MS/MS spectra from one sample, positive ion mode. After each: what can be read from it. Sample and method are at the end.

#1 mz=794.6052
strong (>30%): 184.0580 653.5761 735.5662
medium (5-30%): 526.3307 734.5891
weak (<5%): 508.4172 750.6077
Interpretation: Tentative composition C46H85NO7P+. Elutes at 1301 s.

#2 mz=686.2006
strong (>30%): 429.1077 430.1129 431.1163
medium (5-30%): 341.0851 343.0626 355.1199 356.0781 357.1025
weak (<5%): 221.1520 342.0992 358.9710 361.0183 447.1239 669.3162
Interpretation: Likely siloxane background ion. This scan alone may not settle the call. (p = 0.93). Elutes at 1306 s.

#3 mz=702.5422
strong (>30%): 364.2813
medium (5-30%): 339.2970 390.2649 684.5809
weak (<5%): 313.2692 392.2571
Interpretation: Tentative composition C39H77NO7P+. This scan alone may not settle the call. Elutes at 1308 s.

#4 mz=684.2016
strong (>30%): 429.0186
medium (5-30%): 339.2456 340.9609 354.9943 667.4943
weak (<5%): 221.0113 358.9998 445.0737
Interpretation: Likely siloxane background ion. This scan alone may not settle the call. (p = 0.93). Elutes at 1313 s.

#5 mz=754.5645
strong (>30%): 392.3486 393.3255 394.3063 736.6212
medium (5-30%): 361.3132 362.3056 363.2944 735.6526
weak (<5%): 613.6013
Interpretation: Tentative composition C43H79NO7P+. The selected precursor is its M+2 isotope peak. Elutes at 1315 s.

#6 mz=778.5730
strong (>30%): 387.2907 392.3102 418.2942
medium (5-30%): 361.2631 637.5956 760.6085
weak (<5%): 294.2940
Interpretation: Composition C45H81NO7P+; not identified further. This scan alone may not settle the call. Elutes at 1319 s.

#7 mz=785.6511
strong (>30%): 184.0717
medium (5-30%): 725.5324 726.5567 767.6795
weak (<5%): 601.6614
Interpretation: Composition C45H90N2O6P+; not identified further. Elutes at 1322 s.

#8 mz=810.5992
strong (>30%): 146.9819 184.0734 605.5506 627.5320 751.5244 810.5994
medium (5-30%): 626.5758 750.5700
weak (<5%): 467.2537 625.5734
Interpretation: Tentative composition C44H86NNaO8P+. This scan alone may not settle the call. (p = 0.87). Elutes at 1323 s.
Peak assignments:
146.9819 C2H5NaO4P+
467.2537 C23H41NaO6P+
605.5506 C39H73O4+
751.5244 C41H77NaO8P+
810.5994 C44H86NNaO8P+ precursor

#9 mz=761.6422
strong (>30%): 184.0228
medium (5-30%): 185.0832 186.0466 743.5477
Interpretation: Tentative composition C43H88N2O6P+. The selected precursor is its M+2 isotope peak. Elutes at 1326 s.

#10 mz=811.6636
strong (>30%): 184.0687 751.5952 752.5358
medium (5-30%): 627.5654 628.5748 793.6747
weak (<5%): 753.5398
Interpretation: Composition C47H92N2O6P+; not identified further. This scan alone may not settle the call. Elutes at 1331 s.

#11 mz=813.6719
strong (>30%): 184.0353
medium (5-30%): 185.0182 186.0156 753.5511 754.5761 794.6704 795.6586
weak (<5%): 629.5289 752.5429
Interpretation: Tentative composition C47H92N2O6P+. The selected precursor is its M+2 isotope peak. Elutes at 1332 s.

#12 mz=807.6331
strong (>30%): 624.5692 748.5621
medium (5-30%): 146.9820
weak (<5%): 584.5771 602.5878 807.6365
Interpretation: Tentatively the lipid SM 40:2;O2 (C45H89N2O6P, [M+Na]+). (p = 0.51). Elutes at 1339 s.
Peak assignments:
146.9820 C2H5NaO4P+
748.5621 C42H80NNaO6P+
807.6365 C45H89N2NaO6P+ precursor

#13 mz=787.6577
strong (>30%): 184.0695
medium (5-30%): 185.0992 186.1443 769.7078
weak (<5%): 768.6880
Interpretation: Tentative composition C45H90N2O6P+. The selected precursor is its M+2 isotope peak. Elutes at 1345 s.

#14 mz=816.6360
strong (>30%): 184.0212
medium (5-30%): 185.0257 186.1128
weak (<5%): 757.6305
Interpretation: Tentative composition C46H89NO8P+. The selected precursor is its M+2 isotope peak. Elutes at 1345 s.

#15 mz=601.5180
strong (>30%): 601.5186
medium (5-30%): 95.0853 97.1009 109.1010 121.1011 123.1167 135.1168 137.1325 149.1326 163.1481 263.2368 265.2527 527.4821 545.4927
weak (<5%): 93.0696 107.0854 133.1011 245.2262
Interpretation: Tentative composition C39H69O4+. (p = 0.85). Elutes at 1350 s.
Peak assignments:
93.0696 C7H9+
95.0853 C7H11+
97.1009 C7H13+
107.0854 C8H11+
109.1010 C8H13+
121.1011 C9H13+
123.1167 C9H15+
133.1011 C10H13+
135.1168 C10H15+
137.1325 C10H17+
149.1326 C11H17+
163.1481 C12H19+
245.2262 C18H29+
263.2368 C18H31O+
265.2527 C18H33O+
527.4821 C36H63O2+
545.4927 C36H65O3+
601.5186 C39H69O4+ precursor

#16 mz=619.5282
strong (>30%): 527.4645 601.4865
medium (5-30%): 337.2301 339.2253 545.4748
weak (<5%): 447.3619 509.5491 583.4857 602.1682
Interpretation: Composition C39H71O5+; not identified further. This scan alone may not settle the call. Much of the strong signal is not assigned to this ion. Elutes at 1352 s.

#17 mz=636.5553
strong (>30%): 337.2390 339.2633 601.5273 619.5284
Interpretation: Tentative composition C39H74NO5+. Elutes at 1355 s.

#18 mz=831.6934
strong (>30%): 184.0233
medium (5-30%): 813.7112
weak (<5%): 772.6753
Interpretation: Tentative composition C47H96N2O7P+. This scan alone may not settle the call. Elutes at 1357 s.

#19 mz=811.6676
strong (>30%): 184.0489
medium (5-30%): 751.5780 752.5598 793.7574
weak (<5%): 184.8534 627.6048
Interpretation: C47H92N2O6P+; most likely C47H91N2O6P as [M+H]+. No structure assigned. This scan alone may not settle the call. (p = 0.79). Elutes at 1359 s.

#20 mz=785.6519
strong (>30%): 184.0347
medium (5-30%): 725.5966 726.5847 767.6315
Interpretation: Tentative composition C45H90N2O6P+. Much of the strong signal is not assigned to this ion. Elutes at 1360 s.

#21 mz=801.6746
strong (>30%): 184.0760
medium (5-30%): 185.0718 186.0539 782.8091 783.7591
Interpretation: Tentatively the lipid SM 41:2;O2 (C46H91N2O6P, [M+H]+). The selected precursor is its M+2 isotope peak. (p = 0.56). Elutes at 1361 s.

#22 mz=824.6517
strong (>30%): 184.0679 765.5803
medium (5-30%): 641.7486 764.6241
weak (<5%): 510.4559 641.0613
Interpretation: Tentative composition C48H91NO7P+. Much of the strong signal is not assigned to this ion. Elutes at 1364 s.

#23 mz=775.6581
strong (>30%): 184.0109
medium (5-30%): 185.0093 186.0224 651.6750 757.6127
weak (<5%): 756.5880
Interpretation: Tentative composition C44H90N2O6P+. The selected precursor is its M+2 isotope peak. Elutes at 1365 s.

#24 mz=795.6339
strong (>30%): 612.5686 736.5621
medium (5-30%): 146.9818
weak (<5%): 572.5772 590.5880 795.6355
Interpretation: C44H89N2NaO6P+; most likely C44H89N2O6P as [M+Na]+. No structure assigned. Class: Sphingolipids. (p = 0.76). Elutes at 1365 s.
Peak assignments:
146.9818 C2H5NaO4P+
612.5686 C39H75NNaO2+
736.5621 C41H80NNaO6P+
795.6355 C44H89N2NaO6P+ precursor

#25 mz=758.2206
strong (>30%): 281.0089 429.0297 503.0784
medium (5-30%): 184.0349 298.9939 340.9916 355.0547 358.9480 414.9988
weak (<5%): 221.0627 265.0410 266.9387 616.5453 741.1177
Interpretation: Likely siloxane background ion. This scan alone may not settle the call. (p = 0.93). Elutes at 1366 s.

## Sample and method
Mass spectrometer: LTQ Velos ETD
Study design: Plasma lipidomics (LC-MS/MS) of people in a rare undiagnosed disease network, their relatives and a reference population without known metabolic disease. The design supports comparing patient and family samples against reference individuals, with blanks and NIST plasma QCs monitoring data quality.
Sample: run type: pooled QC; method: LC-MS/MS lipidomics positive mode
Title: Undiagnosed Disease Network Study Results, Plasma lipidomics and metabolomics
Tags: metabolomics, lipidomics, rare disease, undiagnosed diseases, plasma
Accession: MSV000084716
